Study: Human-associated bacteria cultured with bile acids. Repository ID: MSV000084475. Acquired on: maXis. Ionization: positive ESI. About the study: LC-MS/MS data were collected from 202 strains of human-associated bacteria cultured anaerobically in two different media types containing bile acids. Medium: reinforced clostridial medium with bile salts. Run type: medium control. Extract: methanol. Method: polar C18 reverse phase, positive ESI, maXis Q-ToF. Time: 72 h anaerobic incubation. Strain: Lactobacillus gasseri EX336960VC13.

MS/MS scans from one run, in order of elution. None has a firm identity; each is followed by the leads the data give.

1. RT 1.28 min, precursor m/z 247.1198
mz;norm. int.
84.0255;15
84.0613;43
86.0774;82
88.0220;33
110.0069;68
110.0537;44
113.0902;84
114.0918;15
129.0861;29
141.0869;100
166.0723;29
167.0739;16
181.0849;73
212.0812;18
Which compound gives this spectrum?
Unknown.

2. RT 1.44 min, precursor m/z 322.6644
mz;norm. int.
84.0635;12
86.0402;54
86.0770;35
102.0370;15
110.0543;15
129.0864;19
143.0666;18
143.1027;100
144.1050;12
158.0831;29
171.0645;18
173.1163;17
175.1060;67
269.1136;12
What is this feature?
No annotation.

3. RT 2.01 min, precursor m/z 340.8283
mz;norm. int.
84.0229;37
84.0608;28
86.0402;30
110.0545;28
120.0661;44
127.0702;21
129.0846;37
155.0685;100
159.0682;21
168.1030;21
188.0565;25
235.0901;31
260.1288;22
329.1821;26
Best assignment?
Low-mass fragments fit 120.0661 C4H10NO3+.

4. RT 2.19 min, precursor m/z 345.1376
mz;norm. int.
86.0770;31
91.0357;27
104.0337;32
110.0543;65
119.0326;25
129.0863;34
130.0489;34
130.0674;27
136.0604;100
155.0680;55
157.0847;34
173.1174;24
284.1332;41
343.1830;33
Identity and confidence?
Low-mass fragments fit 104.0337 C3H6NO3+.

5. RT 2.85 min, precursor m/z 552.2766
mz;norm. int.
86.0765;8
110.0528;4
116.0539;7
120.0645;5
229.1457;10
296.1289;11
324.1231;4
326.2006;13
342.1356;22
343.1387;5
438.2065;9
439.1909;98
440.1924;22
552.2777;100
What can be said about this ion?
Tentative composition C27H39N5NaO6+. A better scan would help confirm this.

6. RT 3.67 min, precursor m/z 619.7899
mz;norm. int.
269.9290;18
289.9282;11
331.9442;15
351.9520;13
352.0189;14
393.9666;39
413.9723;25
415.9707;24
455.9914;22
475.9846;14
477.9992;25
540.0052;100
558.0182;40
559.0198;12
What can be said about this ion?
Likely inorganic or metal-containing ion.
